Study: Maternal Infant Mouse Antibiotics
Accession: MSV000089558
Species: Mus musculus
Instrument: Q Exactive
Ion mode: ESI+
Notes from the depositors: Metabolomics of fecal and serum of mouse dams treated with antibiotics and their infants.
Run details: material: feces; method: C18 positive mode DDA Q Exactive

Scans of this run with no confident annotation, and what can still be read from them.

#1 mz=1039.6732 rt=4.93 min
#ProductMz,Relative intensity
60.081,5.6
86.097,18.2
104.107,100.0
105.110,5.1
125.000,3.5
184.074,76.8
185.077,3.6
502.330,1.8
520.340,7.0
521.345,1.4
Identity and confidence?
Ion formula probably C52H101N2O14P2+.
Fragment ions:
- 184.074: C5H15NO4P+
- 104.107: C5H14NO+
- 86.097: C5H12N+
- 60.081: C3H10N+

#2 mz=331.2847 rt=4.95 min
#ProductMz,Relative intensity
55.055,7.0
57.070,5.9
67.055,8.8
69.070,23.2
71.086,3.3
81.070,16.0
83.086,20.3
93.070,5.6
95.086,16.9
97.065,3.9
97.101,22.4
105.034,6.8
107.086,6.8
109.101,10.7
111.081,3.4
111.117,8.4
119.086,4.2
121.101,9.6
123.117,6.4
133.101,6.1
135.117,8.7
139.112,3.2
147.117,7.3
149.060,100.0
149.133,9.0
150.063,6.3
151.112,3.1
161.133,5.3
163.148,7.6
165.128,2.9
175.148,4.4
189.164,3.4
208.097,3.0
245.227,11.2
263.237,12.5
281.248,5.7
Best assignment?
C19H39O4+; most likely C19H38O4 as [M+H]+. No structure assigned. Likely class: Fatty Acyls.
Ranked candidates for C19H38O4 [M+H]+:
- 14% methyl 9,18-dihydroxyoctadecanoate, COC(=O)CCCCCCCC(O)CCCCCCCCCO
- 13% methyl 10,18-dihydroxyoctadecanoate, COC(=O)CCCCCCCCC(O)CCCCCCCCO
- 4% methyl 9,10-dihydroxyoctadecanoate, CCCCCCCCC(O)C(O)CCCCCCCC(=O)OC
- 69% something else
Fragment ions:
- 281.248: C18H33O2+
- 263.237: C18H31O+
- 245.227: C18H29+
- 175.148: C13H19+
- 163.148: C12H19+
- 161.133: C12H17+
- 149.133: C11H17+
- 147.117: C11H15+
- 135.117: C10H15+
- 133.101: C10H13+
- 123.117: C9H15+
- 119.086: C9H11+
- 111.117: C8H15+
- 109.101: C8H13+
- 107.086: C8H11+
- 97.101: C7H13+
- 95.086: C7H11+
- 93.070: C7H9+
- 83.086: C6H11+
- 81.070: C6H9+
- 69.070: C5H9+
- 67.055: C5H7+
- 57.070: C4H9+
- 55.055: C4H7+

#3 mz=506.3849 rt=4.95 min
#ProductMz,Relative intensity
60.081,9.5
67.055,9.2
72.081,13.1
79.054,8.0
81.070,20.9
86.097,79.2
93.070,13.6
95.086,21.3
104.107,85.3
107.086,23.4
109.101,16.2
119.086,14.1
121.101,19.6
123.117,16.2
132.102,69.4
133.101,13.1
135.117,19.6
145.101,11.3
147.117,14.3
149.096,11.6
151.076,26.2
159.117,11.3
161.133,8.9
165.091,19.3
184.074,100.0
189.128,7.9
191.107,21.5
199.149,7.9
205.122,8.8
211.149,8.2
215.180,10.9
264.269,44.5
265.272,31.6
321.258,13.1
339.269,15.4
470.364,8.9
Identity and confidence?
Low-mass fragments fit 165.091 C10H13O2+, 161.133 C12H17+, 159.117 C12H15+, 151.076 C9H11O2+, 149.096 C10H13O+, 147.117 C11H15+, 145.101 C11H13+, 135.117 C10H15+, 133.101 C10H13+, 132.102 C6H14NO2+, 123.117 C9H15+, 119.086 C9H11+, 109.101 C8H13+, 107.086 C8H11+, 104.107 C5H14NO+, 95.086 C7H11+, 93.070 C7H9+, 86.097 C5H12N+, 81.070 C6H9+, 79.054 C6H7+, 72.081 C4H10N+, 67.055 C5H7+, 60.081 C3H10N+. Commonly read as 104.107 (choline), though other structures fit. Formula: undetermined. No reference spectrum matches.

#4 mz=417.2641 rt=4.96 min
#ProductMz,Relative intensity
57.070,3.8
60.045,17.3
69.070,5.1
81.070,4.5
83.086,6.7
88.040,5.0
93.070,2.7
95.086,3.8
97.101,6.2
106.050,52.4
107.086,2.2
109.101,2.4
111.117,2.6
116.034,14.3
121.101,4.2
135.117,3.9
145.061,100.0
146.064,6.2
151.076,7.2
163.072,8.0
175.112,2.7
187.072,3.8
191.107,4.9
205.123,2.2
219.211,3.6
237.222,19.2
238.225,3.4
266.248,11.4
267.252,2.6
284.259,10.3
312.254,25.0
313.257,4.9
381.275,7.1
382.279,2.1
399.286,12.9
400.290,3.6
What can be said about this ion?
Low-mass fragments fit 151.076 C9H11O2+, 145.061 C5H9N2O3+, 116.034 C4H6NO3+, 106.050 C3H8NO3+, 97.101 C7H13+, 88.040 C3H6NO2+, 83.086 C6H11+, 69.070 C5H9+, 60.045 C2H6NO+. Formula: undetermined. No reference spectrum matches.

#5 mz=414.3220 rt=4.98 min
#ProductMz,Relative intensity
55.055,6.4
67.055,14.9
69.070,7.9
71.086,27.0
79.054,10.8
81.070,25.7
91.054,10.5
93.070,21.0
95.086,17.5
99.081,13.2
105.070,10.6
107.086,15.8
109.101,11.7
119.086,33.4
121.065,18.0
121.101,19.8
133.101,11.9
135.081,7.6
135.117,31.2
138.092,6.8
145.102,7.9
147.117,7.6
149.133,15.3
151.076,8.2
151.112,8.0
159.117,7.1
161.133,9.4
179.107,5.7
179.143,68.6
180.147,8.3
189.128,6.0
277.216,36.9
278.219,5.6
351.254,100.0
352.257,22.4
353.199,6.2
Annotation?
C23H44NO5+; most likely C23H40O5 as [M+NH4]+. No structure assigned.
Fragment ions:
- 351.254: C21H35O4+
- 189.128: C13H17O+
- 179.143: C12H19O+
- 179.107: C11H15O2+
- 161.133: C12H17+
- 159.117: C12H15+
- 151.112: C10H15O+
- 151.076: C9H11O2+
- 149.133: C11H17+
- 147.117: C11H15+
- 145.102: C11H13+
- 135.117: C10H15+
- 135.081: C9H11O+
- 133.101: C10H13+
- 121.065: C8H9O+
- 119.086: C9H11+
- 109.101: C8H13+
- 107.086: C8H11+
- 105.070: C8H9+
- 99.081: C6H11O+
- 95.086: C7H11+
- 93.070: C7H9+
- 91.054: C7H7+
- 81.070: C6H9+
- 79.054: C6H7+
- 71.086: C5H11+
- 69.070: C5H9+
- 67.055: C5H7+
- 55.055: C4H7+

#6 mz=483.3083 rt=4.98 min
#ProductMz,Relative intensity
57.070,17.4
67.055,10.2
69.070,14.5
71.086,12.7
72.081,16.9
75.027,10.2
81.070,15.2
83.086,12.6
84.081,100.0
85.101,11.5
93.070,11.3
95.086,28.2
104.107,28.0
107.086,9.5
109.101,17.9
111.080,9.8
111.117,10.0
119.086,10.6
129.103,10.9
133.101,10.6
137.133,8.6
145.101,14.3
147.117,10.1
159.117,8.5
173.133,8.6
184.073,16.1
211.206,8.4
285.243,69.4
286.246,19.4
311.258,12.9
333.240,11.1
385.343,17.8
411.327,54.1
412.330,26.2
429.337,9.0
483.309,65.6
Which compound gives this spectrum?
Low-mass fragments fit 173.133 C13H17+, 159.117 C12H15+, 147.117 C11H15+, 145.101 C11H13+, 137.133 C10H17+, 133.101 C10H13+, 129.103 C6H13N2O+, 119.086 C9H11+, 111.117 C8H15+, 111.080 C7H11O+, 109.101 C8H13+, 107.086 C8H11+, 104.107 C5H14NO+, 95.086 C7H11+, 93.070 C7H9+, 85.101 C6H13+, 84.081 C5H10N+, 83.086 C6H11+, 81.070 C6H9+, 72.081 C4H10N+, 71.086 C5H11+, 69.070 C5H9+, 67.055 C5H7+, 57.070 C4H9+. Commonly read as 104.107 (choline), 84.081 (lysine or pipecolate immonium), though other structures fit. Formula: undetermined. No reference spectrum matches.

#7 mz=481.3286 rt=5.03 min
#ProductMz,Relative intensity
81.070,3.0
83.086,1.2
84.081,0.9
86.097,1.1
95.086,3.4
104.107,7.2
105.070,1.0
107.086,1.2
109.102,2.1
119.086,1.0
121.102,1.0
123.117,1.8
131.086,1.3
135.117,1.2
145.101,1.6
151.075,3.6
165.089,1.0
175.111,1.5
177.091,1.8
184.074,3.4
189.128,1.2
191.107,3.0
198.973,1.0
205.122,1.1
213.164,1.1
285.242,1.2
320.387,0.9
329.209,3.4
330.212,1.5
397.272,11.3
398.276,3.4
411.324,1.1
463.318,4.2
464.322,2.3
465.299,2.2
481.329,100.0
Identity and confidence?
Neutral losses: H2O to 463.318. Tentative formulas, best first: C26H45N2O6+ (73% of fragment height). If right, neutral C26H44N2O6, [M+H]+. If C26H45N2O6+: main product ions: 463.318 C26H43N2O5+, 397.272 C21H37N2O5+, 285.242 C17H33O3+, 213.164 C16H21+, 205.122 C13H17O2+, 191.107 C12H15O2+, 189.128 C13H17O+, 177.091 C11H13O2+, 175.111 C12H15O+, 151.075 C9H11O2+, 145.101 C11H13+, 135.117 C10H15+, 131.086 C10H11+, 123.117 C9H15+, 119.086 C9H11+, 109.102 C8H13+, 107.086 C8H11+, 105.070 C8H9+, 104.107 C5H14NO+, 95.086 C7H11+, 86.097 C5H12N+, 84.081 C5H10N+, 83.086 C6H11+, 81.070 C6H9+. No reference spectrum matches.

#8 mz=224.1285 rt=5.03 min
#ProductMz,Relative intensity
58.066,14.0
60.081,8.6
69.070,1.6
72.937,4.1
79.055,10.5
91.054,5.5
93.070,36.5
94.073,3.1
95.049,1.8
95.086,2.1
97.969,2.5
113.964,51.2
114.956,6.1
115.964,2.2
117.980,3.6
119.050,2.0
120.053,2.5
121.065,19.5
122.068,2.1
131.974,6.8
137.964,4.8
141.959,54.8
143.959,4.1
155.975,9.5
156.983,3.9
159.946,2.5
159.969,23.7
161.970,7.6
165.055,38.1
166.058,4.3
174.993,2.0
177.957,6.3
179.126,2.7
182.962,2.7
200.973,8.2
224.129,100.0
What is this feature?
Ion formula C12H18NO3+; adduct and structure open.

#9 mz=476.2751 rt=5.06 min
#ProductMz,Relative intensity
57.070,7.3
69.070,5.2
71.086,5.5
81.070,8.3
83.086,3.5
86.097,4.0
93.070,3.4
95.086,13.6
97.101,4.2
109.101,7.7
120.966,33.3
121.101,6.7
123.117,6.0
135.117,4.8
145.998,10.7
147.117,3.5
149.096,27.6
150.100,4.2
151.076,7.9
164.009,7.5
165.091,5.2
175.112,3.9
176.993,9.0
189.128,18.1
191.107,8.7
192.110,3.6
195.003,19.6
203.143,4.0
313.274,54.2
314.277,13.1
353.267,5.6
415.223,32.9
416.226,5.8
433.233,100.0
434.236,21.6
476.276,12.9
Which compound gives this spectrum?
Probably LPE 16:0, C21H44NO7P, as [M+Na]+.
Fragment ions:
- 476.276: C21H44NNaO7P+ precursor
- 433.233: C19H39NaO7P+
- 415.223: C19H37NaO6P+
- 353.267: C19H38NaO4+
- 313.274: C19H37O3+
- 195.003: C3H9NaO6P+
- 191.107: C12H15O2+
- 189.128: C13H17O+
- 176.993: C3H7NaO5P+
- 165.091: C10H13O2+
- 164.009: C2H8NNaO4P+
- 151.076: C9H11O2+
- 149.096: C10H13O+
- 145.998: C2H6NNaO3P+
- 135.117: C10H15+
- 123.117: C9H15+
- 109.101: C8H13+
- 97.101: C7H13+
- 95.086: C7H11+
- 81.070: C6H9+
- 71.086: C5H11+
- 69.070: C5H9+
- 57.070: C4H9+

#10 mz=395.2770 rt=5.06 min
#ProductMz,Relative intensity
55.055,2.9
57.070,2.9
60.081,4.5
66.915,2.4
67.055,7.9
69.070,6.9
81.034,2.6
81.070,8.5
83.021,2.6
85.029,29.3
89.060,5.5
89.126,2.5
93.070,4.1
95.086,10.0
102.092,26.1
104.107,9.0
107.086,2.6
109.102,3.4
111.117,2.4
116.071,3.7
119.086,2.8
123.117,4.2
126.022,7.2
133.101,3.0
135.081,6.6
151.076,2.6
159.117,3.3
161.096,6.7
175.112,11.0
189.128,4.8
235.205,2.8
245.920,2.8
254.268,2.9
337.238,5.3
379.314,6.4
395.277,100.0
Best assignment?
Low-mass fragments fit 159.117 C12H15+, 151.076 C9H11O2+, 135.081 C9H11O+, 133.101 C10H13+, 123.117 C9H15+, 119.086 C9H11+, 116.071 C5H10NO2+, 111.117 C8H15+, 109.102 C8H13+, 107.086 C8H11+, 104.107 C5H14NO+, 102.092 C5H12NO+, 95.086 C7H11+, 93.070 C7H9+, 89.060 C4H9O2+, 85.029 C4H5O2+, 81.070 C6H9+, 81.034 C5H5O+, 69.070 C5H9+, 67.055 C5H7+, 60.081 C3H10N+, 57.070 C4H9+, 55.055 C4H7+. Commonly read as 104.107 (choline), 89.060 (polyethylene glycol unit), 85.029 (the acylcarnitine marker), though other structures fit. Formula: undetermined. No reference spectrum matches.

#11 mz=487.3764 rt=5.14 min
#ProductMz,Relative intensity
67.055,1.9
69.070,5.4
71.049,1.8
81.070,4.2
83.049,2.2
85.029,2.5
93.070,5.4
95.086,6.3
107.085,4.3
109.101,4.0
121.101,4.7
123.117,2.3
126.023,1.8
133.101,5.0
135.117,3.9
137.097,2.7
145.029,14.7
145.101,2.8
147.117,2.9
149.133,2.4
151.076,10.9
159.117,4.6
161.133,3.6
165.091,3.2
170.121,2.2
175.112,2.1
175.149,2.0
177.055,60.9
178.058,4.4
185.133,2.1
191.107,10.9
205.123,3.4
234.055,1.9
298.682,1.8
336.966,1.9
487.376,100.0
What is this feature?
Low-mass fragments fit 161.133 C12H17+, 159.117 C12H15+, 151.076 C9H11O2+, 135.117 C10H15+, 133.101 C10H13+, 109.101 C8H13+, 107.085 C8H11+, 95.086 C7H11+, 93.070 C7H9+, 81.070 C6H9+, 69.070 C5H9+. Tentative formulas, best first: C29H52NaO4+ (96% of fragment height). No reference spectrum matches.

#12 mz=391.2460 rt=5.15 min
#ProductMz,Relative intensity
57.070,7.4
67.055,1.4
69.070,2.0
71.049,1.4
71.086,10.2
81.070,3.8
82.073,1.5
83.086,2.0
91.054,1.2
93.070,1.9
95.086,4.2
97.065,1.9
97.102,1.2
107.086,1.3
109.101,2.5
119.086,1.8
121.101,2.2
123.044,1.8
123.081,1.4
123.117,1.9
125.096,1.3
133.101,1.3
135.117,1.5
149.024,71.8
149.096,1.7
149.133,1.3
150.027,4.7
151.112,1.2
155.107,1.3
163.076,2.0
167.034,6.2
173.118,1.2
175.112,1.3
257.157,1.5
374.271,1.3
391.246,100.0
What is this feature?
C21H36NaO5+; most likely C21H36O5 as [M+Na]+. No structure assigned. This scan alone may not settle the call.
Fragment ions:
- 391.246: C21H36NaO5+ precursor
- 167.034: C8H7O4+
- 149.024: C8H5O3+
- 95.086: C7H11+
- 81.070: C6H9+
- 71.086: C5H11+
- 57.070: C4H9+

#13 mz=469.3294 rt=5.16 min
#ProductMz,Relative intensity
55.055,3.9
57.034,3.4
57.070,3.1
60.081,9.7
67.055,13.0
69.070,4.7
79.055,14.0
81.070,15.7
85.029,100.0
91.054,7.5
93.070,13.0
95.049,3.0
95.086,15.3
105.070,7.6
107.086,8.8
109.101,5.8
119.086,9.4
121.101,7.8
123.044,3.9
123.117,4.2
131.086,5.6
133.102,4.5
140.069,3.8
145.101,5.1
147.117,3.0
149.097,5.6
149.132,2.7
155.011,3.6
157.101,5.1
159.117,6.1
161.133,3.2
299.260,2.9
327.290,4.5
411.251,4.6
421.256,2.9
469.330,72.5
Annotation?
Low-mass fragments fit 159.117 C12H15+, 157.101 C12H13+, 149.097 C10H13O+, 145.101 C11H13+, 131.086 C10H11+, 119.086 C9H11+, 109.101 C8H13+, 107.086 C8H11+, 105.070 C8H9+, 95.086 C7H11+, 93.070 C7H9+, 91.054 C7H7+, 85.029 C4H5O2+, 81.070 C6H9+, 79.055 C6H7+, 67.055 C5H7+, 60.081 C3H10N+. Commonly read as 85.029 (the acylcarnitine marker), though other structures fit. Tentative formulas, best first: C23H50O7P+ (95% of fragment height); C25H45N2O6+ (100% of fragment height). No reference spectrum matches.

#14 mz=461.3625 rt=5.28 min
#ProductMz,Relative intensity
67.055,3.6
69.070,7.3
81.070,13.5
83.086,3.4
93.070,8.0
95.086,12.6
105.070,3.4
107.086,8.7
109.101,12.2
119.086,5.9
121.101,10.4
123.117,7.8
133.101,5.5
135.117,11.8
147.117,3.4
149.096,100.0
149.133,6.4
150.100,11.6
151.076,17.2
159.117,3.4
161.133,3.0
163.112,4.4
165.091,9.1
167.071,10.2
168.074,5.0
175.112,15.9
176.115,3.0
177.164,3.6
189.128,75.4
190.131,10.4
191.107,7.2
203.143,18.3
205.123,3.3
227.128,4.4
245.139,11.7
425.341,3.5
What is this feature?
Ion formula probably C29H49O4+.
Fragment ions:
- 227.128: C12H19O4+
- 203.143: C14H19O+
- 191.107: C12H15O2+
- 189.128: C13H17O+
- 175.112: C12H15O+
- 167.071: C9H11O3+
- 165.091: C10H13O2+
- 163.112: C11H15O+
- 151.076: C9H11O2+
- 149.133: C11H17+
- 149.096: C10H13O+
- 135.117: C10H15+
- 133.101: C10H13+
- 123.117: C9H15+
- 119.086: C9H11+
- 109.101: C8H13+
- 107.086: C8H11+
- 95.086: C7H11+
- 93.070: C7H9+
- 81.070: C6H9+
- 69.070: C5H9+

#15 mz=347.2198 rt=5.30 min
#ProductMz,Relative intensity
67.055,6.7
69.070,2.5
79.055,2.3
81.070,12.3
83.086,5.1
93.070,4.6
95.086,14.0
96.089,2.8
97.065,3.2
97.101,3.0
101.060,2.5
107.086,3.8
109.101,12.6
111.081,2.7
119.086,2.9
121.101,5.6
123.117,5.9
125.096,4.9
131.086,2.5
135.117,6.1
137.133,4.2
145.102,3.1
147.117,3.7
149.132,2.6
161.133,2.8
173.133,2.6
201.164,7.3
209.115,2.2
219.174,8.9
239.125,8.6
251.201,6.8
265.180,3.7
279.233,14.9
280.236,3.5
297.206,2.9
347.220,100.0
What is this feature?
C19H32NaO4+; most likely C19H32O4 as [M+Na]+. No structure assigned. This scan alone may not settle the call.
Fragment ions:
- 347.220: C19H32NaO4+ precursor
- 297.206: C17H29O4+
- 279.233: C18H31O2+
- 265.180: C16H25O3+
- 251.201: C16H27O2+
- 239.125: C11H20NaO4+
- 219.174: C15H23O+
- 209.115: C10H18NaO3+
- 201.164: C15H21+
- 173.133: C13H17+
- 161.133: C12H17+
- 149.132: C11H17+
- 147.117: C11H15+
- 145.102: C11H13+
- 137.133: C10H17+
- 135.117: C10H15+
- 131.086: C10H11+
- 125.096: C8H13O+
- 123.117: C9H15+
- 119.086: C9H11+
- 111.081: C7H11O+
- 109.101: C8H13+
- 107.086: C8H11+
- 101.060: C5H9O2+
- 97.101: C7H13+
- 97.065: C6H9O+
- 95.086: C7H11+
- 93.070: C7H9+
- 83.086: C6H11+
- 81.070: C6H9+
- 79.055: C6H7+
- 69.070: C5H9+
- 67.055: C5H7+

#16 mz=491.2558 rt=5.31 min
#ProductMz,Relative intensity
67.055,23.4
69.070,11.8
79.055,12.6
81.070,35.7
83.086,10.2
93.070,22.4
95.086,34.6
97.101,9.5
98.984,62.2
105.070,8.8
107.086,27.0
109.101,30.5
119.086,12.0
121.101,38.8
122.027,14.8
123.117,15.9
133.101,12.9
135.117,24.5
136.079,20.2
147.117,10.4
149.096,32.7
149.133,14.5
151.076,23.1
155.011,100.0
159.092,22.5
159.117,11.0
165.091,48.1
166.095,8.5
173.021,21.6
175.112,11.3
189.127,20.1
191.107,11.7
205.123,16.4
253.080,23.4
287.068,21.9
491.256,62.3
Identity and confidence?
C24H40N2NaO5S+; most likely C24H40N2O5S as [M+Na]+. No structure assigned. Another ion of the same compound would help confirm this.
Fragment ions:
- 491.256: C24H40N2NaO5S+ precursor
- 287.068: C9H16N2NaO5S+
- 205.123: C13H17O2+
- 191.107: C12H15O2+
- 189.127: C13H17O+
- 175.112: C12H15O+
- 173.021: C8H6NaO3+
- 165.091: C10H13O2+
- 159.117: C12H15+
- 159.092: C10H11N2+
- 151.076: C9H11O2+
- 149.133: C11H17+
- 149.096: C10H13O+
- 147.117: C11H15+
- 136.079: C5H14NOS+
- 135.117: C10H15+
- 133.101: C10H13+
- 123.117: C9H15+
- 122.027: C3H8NO2S+
- 119.086: C9H11+
- 109.101: C8H13+
- 107.086: C8H11+
- 105.070: C8H9+
- 97.101: C7H13+
- 95.086: C7H11+
- 93.070: C7H9+
- 83.086: C6H11+
- 81.070: C6H9+
- 79.055: C6H7+
- 69.070: C5H9+
- 67.055: C5H7+
